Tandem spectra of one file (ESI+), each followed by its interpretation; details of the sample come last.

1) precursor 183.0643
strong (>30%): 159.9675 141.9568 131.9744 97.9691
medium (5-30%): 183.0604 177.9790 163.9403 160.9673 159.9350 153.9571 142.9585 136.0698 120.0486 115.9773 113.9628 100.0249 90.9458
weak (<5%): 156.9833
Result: Likely inorganic or metal-containing ion. RT = 0.7 min

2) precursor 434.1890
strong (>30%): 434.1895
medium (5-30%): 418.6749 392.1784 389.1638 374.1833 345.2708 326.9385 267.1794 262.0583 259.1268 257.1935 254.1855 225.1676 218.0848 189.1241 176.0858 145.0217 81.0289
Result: Best ion formula, uncertain: C25H28N3O2S+. This scan alone may not settle the call. RT = 1.1 min

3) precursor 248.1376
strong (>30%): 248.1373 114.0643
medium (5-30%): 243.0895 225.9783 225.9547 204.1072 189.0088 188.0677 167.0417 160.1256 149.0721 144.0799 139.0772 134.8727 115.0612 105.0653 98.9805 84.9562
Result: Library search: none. Formula: undetermined. Low-mass fragments fit 144.0799 C10H10N+, 105.0653 C3H9N2O2+. RT = 2.1 min

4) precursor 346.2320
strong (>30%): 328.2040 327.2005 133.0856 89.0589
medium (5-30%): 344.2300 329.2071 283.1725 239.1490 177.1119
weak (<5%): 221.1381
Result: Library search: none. Formula: undetermined. Low-mass fragments fit 133.0856 C6H13O3+, 89.0589 C4H9O2+. Possible markers: 133.0856 (polyethylene glycol unit), 89.0589 (polyethylene glycol unit). RT = 2.5 min

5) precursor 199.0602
strong (>30%): 155.0699 [C8H11O3+] 140.0459 [C7H8O3+•]
medium (5-30%): 199.0567 192.9775 182.0466 181.0437 181.0146 176.0056 173.0779 156.9637 141.0446 126.9570 125.0251 123.0391 105.0453 97.9918 95.0475
weak (<5%): 176.9732
Result: Likely formula C9H10O5 ([M+H]+, ion C9H11O5+). RT = 2.5 min.
Chance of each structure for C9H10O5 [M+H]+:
  Syringic acid, COc1cc(C(=O)O)cc(OC)c1O, p=0.07
  3-Hydroxy-4,5-dimethoxybenzoic acid, COc1cc(C(=O)O)cc(O)c1OC, p=0.06
  none of these, p=0.87

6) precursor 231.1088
strong (>30%): 231.1095 [precursor] 214.0877 188.0697 159.1014 158.0957 [C11H12N+]
medium (5-30%): 189.0751 187.1315 172.0790 170.0601 168.0777 [C10H11NNa+] 167.0757 157.0889 146.0604 144.0790 143.0720 [C10H9N+•] 130.0638 [C9H8N+] 117.0539 86.0957 [C5H12N+]
Result: Best ion formula, uncertain: C11H16N2NaO2+. This scan alone may not settle the call. RT = 2.6 min

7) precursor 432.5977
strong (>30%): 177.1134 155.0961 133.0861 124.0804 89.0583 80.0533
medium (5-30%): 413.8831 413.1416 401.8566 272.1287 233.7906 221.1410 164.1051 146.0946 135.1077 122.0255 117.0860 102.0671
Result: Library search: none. Formula: undetermined. Low-mass fragments fit 133.0861 C6H13O3+, 89.0583 C4H9O2+. Possible markers: 133.0861 (polyethylene glycol unit), 89.0583 (polyethylene glycol unit). RT = 3.8 min

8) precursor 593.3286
strong (>30%): 593.3312 [precursor] 591.3179 345.1793 [C19H25N2O4+] 344.1707 [C19H24N2O4+•] 343.1650 [C19H23N2O4+]
medium (5-30%): 471.2684 470.2678 [C31H36NO3+] 469.2549 [C28H37O6+] 468.2474 [C26H34N3O5+] 346.1806 285.1574 [C17H21N2O2+] 270.1383 269.1335 225.1384 [C15H17N2+] 211.1220 [C14H15N2+] 166.0862 [C9H12NO2+]
weak (<5%): 283.1427 [C17H19N2O2+]
Result: Likely formula C33H44N4O6 ([M+H]+, ion C33H45N4O6+). RT = 3.9 min.
Chance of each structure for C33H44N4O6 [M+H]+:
  CCC1=C(C)C(=O)NC1CC1=NC(=Cc2[nH]c(CC3NC(=O)C(CC)C3C)c(C)c2CCC(=O)O)C(CCC(=O)O)=C1C (in silico), p=0.12
  CCC=C(C)C(Cc1[nH]c(C=C2N=C(CC3NC(=O)C(C)=C3CC)C(C)=C2CCC(=O)O)c(CCC(=O)O)c1C)NC=O, p=0.04
  none of these, p=0.84

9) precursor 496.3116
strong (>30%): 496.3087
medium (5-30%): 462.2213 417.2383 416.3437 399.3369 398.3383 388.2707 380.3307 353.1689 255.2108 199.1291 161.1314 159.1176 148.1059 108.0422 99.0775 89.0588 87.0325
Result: Best ion formula, uncertain: C27H46NO5S+. This scan alone may not settle the call. RT = 4.0 min

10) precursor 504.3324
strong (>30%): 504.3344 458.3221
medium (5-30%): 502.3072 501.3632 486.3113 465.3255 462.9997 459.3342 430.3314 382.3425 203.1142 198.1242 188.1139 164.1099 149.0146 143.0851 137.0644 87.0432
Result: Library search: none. Formula: undetermined. Mass differences fit C2H2O3 to 430.3314. Low-mass fragments fit 143.0851 C11H11+, 87.0432 C4H7O2+. RT = 4.1 min

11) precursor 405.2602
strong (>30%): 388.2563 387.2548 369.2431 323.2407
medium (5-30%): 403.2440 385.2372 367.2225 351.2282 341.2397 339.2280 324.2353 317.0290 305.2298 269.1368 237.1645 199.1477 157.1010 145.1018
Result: Best ion formula, uncertain: C22H38NaO5+. This scan alone may not settle the call. RT = 4.1 min

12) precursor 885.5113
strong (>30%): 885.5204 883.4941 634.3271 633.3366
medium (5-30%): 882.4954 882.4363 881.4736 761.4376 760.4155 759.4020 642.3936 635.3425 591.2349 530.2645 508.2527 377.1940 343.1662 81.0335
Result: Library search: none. Formula: undetermined. Low-mass fragments fit 81.0335 C5H5O+. RT = 4.4 min

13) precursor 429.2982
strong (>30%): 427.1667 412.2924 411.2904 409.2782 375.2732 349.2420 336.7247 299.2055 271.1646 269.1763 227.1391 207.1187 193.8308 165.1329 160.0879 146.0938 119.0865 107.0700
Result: Best ion formula, uncertain: C27H41O4+. This scan alone may not settle the call. RT = 4.4 min

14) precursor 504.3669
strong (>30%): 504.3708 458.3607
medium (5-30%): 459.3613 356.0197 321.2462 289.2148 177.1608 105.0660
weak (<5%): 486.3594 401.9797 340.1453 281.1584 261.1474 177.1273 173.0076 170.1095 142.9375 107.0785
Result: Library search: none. Formula: undetermined. Mass differences fit CH2O2 to 458.3607. RT = 5.0 min

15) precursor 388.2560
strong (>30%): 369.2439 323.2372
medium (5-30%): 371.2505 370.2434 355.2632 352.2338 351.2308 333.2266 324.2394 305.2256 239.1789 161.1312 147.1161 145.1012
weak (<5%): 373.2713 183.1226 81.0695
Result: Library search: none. Formula: undetermined. Mass differences fit H2O to 370.2434. Low-mass fragments fit 161.1312 C12H17+, 147.1161 C11H15+, 145.1012 C11H13+. RT = 5.0 min

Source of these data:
Organism: Homo sapiens
Instrument: maXis impact HD
Sample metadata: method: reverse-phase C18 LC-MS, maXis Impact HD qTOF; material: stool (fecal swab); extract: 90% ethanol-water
Data set: American Gut Phase 1 - Metabolomics
Accession: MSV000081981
